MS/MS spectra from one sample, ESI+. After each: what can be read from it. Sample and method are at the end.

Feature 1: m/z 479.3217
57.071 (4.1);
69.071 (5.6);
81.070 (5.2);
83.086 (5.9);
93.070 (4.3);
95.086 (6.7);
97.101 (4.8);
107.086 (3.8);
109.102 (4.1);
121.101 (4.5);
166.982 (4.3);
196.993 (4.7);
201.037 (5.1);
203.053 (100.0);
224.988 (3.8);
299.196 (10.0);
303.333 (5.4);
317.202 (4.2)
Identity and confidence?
Small ions: 95.086 C7H11+, 83.086 C6H11+, 81.070 C6H9+, 69.071 C5H9+. Elutes at 9.8 min.

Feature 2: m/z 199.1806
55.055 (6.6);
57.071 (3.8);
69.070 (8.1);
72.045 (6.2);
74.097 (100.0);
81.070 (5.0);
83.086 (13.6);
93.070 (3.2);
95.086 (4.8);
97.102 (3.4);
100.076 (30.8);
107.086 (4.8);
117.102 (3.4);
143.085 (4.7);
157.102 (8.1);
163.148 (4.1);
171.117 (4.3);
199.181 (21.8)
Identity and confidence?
[M+H]+ of C11H22N2O; a weak lead is 3-cyclohexyl-1,1-diethylurea, CCN(CC)C(=O)NC1CCCCC1 or something close to it. Likely class: Organic carbonic acids and derivatives. Estimated probability 0.50. Elutes at 9.9 min.
Possible structures for C11H22N2O [M+H]+ (probability): 3-cyclohexyl-1,1-diethylurea, CCN(CC)C(=O)NC1CCCCC1 (27%) | other (73%)
Peak formulas, by exact mass: m/z 199.181 C11H23N2O+ (precursor) | m/z 107.086 C8H11+ loss of C3H12N2O | m/z 100.076 C5H10NO+ loss of C6H13N | m/z 95.086 C7H11+ loss of C4H12N2O | m/z 83.086 C6H11+ loss of C5H12N2O | m/z 81.070 C6H9+ loss of C5H14N2O | m/z 74.097 C4H12N+ loss of C7H11NO | m/z 72.045 C3H6NO+ loss of C8H17N | m/z 69.070 C5H9+ loss of C6H14N2O | m/z 55.055 C4H7+ loss of C7H16N2O

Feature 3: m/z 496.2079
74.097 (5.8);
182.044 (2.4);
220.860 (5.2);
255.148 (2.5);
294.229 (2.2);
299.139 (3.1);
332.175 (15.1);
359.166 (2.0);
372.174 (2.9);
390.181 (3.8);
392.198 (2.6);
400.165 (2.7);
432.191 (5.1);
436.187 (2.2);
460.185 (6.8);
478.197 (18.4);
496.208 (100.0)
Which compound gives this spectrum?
The ion is C26H30N3O7+. Likely class: Tetrapyrroles and derivatives. Estimated probability 0.94. Elutes at 9.9 min.
Possible structures for C26H29N3O7 [M+H]+ (probability): C=CC1=C(C)C(=Cc2[nH]c(Cc3[nH]c(C(=O)O)c(C)c3CCC(=O)O)c(CCC(=O)O)c2C)NC1=O (13%) | C=CC1=C(C)C(=O)NC1=Cc1[nH]c(Cc2[nH]c(C(=O)O)c(C)c2CCC(=O)O)c(CCC(=O)O)c1C (11%) | other (76%)
Peak formulas, by exact mass: m/z 496.208 C26H30N3O7+ (precursor) | m/z 436.187 C24H26N3O5+ loss of C2H4O2 | m/z 432.191 C22H28N2O7+• | m/z 392.198 C23H26N3O3+ loss of C3H4O4 | m/z 390.181 C20H26N2O6+• | m/z 372.174 C25H24O3+• | m/z 359.166 C24H23O3+ loss of C2H7N3O4 | m/z 332.175 C18H24N2O4+• | m/z 74.097 C4H12N+

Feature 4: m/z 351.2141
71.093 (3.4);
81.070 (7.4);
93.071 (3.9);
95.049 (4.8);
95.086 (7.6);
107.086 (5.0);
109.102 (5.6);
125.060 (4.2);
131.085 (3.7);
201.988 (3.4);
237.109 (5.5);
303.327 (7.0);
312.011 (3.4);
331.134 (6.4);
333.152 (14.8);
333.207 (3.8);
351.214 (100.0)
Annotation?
Ion formula probably C18H32NaO5+. This ion alone may not settle the call. Elutes at 9.9 min.

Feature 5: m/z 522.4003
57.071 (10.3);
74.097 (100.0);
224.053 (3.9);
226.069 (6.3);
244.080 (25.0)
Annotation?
Small ions: 74.097 C4H12N+. Formula candidates: C27H56NO8+ (score 0.32, explains 52%). Elutes at 10.0 min.

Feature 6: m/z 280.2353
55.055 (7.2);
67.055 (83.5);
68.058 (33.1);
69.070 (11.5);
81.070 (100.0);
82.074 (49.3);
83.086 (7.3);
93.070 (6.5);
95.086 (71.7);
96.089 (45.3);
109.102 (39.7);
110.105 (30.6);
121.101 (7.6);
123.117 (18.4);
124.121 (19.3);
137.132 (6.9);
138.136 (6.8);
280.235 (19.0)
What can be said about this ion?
The ion is C18H31O2+. Likely class: Fatty Acyls. The selected precursor is its M+1 isotope peak. Estimated probability 0.98. Elutes at 9.8 min.

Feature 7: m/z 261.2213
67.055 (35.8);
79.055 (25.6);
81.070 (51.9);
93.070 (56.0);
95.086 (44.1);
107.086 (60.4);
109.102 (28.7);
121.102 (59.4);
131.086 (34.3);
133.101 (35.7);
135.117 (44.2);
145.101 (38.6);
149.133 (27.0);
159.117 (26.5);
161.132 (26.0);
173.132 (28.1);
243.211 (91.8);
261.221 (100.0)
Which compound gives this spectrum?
A weak lead: FA 18:3, C18H30O2, [M+H-H2O]+. Estimated probability 0.54. Elutes at 9.9 min.
Peak formulas, by exact mass: m/z 261.221 C18H29O+ (precursor) | m/z 243.211 C18H27+ loss of H2O | m/z 173.132 C13H17+ loss of C5H12O | m/z 161.132 C12H17+ loss of C6H12O | m/z 159.117 C12H15+ loss of C6H14O | m/z 149.133 C11H17+ loss of C7H12O | m/z 145.101 C11H13+ loss of C7H16O | m/z 135.117 C10H15+ loss of C8H14O | m/z 133.101 C10H13+ loss of C8H16O | m/z 131.086 C10H11+ loss of C8H18O | m/z 121.102 C9H13+ loss of C9H16O | m/z 109.102 C8H13+ loss of C10H16O | m/z 107.086 C8H11+ loss of C10H18O | m/z 95.086 C7H11+ loss of C11H18O | m/z 93.070 C7H9+ loss of C11H20O | m/z 81.070 C6H9+ loss of C12H20O | m/z 79.055 C6H7+ loss of C12H22O | m/z 67.055 C5H7+ loss of C13H22O

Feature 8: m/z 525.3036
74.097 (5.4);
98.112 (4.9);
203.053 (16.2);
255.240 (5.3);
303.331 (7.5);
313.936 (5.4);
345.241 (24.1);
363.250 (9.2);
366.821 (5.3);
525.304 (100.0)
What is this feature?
Ion formula probably C26H46NaO9+. Elutes at 9.7 min.

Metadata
Organism or sample type: Chlorogloeopsis fritschii PCC 6912
Mass spectrometer: Q Exactive HF
Extract: solid phase extraction
Material: culture supernatant
Setting: shaking flask culture
Project: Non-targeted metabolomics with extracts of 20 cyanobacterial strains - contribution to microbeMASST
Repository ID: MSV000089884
